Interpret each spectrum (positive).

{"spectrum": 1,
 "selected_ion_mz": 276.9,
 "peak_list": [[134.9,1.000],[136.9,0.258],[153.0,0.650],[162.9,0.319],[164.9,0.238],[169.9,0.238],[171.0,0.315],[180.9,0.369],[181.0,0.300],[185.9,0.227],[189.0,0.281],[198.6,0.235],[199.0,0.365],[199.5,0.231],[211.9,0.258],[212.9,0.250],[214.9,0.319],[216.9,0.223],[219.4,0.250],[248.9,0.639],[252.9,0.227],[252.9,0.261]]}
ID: Best ion formula, uncertain: C6H7NaO5PS2+. This scan alone may not settle the call. RT 2.2 min.

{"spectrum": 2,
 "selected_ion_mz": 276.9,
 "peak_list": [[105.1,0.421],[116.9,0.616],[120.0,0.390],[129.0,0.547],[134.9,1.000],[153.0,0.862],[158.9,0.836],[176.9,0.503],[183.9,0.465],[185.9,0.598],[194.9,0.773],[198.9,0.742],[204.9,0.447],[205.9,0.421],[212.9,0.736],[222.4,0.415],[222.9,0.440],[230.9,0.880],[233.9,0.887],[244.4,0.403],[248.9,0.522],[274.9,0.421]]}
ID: Best ion formula, uncertain: C6H7NaO5PS2+. This scan alone may not settle the call. RT 2.3 min.

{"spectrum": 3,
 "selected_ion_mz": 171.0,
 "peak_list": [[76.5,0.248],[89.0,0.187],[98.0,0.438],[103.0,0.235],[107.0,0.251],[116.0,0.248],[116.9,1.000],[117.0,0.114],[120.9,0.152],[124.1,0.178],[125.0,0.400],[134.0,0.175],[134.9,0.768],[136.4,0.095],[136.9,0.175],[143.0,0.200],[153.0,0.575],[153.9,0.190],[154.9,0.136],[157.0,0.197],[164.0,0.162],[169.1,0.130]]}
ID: Likely inorganic or metal-containing ion. This scan alone may not settle the call. (p = 0.70). RT 1.7 min.

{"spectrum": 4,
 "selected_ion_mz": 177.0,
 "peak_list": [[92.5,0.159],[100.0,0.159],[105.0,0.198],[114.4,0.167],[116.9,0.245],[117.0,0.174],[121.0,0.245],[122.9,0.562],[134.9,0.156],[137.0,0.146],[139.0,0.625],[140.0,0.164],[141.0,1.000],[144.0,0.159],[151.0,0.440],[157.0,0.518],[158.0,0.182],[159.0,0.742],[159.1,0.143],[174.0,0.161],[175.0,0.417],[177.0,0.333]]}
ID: Likely inorganic or metal-containing ion. This scan alone may not settle the call. (p = 0.73). RT 2.3 min.

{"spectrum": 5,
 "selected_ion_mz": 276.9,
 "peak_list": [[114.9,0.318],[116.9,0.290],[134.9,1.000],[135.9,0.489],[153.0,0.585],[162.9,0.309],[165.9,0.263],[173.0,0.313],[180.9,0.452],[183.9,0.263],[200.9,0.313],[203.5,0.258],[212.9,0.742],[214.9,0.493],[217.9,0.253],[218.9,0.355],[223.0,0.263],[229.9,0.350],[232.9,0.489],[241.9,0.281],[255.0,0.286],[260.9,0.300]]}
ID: Best ion formula, uncertain: C6H7NaO5PS2+. This scan alone may not settle the call. RT 2.5 min.

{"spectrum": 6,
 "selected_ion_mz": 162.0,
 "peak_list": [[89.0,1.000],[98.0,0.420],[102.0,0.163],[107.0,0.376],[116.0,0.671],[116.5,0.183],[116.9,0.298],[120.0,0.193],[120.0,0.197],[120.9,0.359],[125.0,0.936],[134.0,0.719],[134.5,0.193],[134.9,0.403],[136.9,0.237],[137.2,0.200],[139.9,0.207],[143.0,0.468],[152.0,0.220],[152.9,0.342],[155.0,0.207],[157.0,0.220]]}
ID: Likely inorganic or metal-containing ion. This scan alone may not settle the call. (p = 0.64). RT 2.2 min.

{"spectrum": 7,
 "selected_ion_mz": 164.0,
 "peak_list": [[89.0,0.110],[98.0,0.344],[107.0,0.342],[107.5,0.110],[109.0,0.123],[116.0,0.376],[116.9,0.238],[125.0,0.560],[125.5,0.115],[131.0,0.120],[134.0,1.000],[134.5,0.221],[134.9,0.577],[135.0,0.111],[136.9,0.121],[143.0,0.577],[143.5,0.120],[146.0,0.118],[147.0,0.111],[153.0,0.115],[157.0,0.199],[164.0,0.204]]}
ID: Likely inorganic or metal-containing ion. This scan alone may not settle the call. (p = 0.71). RT 2.2 min.

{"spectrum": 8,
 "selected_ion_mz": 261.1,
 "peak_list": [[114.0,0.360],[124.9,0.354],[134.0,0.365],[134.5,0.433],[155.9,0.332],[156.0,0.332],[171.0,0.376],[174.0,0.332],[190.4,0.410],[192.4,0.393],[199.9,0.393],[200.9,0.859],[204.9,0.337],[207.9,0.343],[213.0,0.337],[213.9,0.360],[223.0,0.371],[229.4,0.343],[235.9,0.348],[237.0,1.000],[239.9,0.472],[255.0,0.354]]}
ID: Best ion formula, uncertain: C10H22NaO6+. The call may need more than this one scan. RT 2.0 min.

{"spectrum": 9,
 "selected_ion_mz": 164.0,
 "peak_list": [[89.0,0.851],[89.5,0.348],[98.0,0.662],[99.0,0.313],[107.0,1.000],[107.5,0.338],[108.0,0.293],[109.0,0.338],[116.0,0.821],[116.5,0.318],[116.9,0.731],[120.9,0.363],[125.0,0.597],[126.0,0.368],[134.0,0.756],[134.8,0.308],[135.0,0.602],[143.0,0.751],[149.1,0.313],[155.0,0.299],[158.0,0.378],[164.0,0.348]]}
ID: Likely inorganic or metal-containing ion. This scan alone may not settle the call. (p = 0.77). RT 2.2 min.

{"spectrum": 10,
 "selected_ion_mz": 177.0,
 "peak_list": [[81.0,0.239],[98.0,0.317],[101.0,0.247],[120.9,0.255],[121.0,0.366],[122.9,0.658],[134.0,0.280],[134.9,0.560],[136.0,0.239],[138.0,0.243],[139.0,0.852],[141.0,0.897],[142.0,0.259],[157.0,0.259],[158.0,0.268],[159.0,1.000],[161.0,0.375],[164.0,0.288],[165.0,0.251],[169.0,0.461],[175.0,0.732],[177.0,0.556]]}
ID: Likely inorganic or metal-containing ion. This scan alone may not settle the call. (p = 0.78). RT 2.3 min.

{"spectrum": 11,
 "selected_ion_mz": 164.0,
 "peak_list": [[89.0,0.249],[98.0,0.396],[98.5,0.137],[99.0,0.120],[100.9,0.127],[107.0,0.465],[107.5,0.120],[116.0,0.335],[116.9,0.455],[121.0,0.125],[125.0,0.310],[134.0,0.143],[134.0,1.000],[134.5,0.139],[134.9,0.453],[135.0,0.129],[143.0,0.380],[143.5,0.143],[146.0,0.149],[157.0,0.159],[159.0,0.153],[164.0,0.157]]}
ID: Likely inorganic or metal-containing ion. This scan alone may not settle the call. (p = 0.73). RT 2.1 min.

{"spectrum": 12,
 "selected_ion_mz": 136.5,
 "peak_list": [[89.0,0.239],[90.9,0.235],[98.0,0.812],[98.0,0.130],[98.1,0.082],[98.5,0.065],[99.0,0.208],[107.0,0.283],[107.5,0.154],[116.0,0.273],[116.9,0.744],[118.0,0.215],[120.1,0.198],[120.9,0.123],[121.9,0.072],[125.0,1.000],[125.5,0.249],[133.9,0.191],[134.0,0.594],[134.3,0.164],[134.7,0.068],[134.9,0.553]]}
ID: Likely inorganic or metal-containing ion. This scan alone may not settle the call. (p = 0.74). RT 2.0 min.

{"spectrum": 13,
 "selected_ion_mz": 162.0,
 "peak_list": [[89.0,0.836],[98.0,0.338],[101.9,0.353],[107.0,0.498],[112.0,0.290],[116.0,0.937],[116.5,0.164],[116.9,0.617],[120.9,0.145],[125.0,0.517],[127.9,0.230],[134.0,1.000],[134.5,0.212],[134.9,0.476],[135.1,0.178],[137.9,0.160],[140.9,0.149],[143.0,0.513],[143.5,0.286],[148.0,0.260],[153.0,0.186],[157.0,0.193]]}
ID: Likely inorganic or metal-containing ion. This scan alone may not settle the call. (p = 0.71). RT 2.2 min.

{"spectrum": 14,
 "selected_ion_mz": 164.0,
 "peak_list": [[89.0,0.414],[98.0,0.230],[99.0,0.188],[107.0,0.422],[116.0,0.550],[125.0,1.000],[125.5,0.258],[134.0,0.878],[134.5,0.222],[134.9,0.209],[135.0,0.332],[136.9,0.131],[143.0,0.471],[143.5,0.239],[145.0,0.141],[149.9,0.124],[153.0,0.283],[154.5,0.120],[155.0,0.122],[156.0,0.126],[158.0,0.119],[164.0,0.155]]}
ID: Likely inorganic or metal-containing ion. This scan alone may not settle the call. (p = 0.76). RT 2.2 min.

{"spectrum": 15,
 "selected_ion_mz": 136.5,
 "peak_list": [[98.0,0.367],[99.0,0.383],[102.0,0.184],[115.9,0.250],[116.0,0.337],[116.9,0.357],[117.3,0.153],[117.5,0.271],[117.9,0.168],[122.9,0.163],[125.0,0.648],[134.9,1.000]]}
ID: Likely inorganic or metal-containing ion. This scan alone may not settle the call. (p = 0.57). RT 2.6 min.

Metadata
Organism: Homo sapiens
MS platform: maXis
Preparation in this study: Mucus samples analysed by UPLC-MS/MS on a maXis QTOF instrument.
This injection: material: sinus mucus
Project: CF sinusitis samples
MassIVE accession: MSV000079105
